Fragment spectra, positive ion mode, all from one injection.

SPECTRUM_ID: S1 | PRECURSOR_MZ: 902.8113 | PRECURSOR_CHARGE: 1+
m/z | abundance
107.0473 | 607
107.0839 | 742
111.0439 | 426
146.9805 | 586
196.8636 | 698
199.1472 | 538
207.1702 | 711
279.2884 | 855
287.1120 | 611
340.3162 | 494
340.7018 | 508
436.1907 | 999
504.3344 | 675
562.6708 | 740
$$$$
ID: The ion is C57H108NO6+. This scan alone may not settle the call. Much of the strong signal is not assigned to this ion. tR 14.3 min. Energy setting: 70.

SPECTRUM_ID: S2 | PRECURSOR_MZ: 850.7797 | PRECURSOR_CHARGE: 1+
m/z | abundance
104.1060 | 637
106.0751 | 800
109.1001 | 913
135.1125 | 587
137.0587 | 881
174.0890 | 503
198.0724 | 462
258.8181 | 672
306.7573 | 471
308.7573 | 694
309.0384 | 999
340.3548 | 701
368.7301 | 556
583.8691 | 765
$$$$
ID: Ion formula probably C53H104NO6+. This scan alone may not settle the call. Much of the strong signal is not assigned to this ion. tR 14.3 min. Energy setting: 65.6.

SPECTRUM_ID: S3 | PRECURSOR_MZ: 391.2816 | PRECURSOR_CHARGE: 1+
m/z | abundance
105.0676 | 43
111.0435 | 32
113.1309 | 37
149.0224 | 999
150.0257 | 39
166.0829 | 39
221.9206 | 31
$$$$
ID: Likely Dioctyl Phthalate, CCCCCCCCOC(=O)c1ccccc1C(=O)OCCCCCCCC or a close isomer (C24H38O4, [M+H]+). Class: Benzene and substituted derivatives. Confidence 0.83. tR 14.3 min. Energy setting: 29.
Fragment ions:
- m/z 149.0224 C8H5O3+

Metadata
Sample origin: Homo sapiens
Mass spectrometer: Agilent 6550 QTOF
Method: RPLC positive mode
Material: follicular fluid
Run details: sample source: Follicular fluid; fertility status: Control
Study: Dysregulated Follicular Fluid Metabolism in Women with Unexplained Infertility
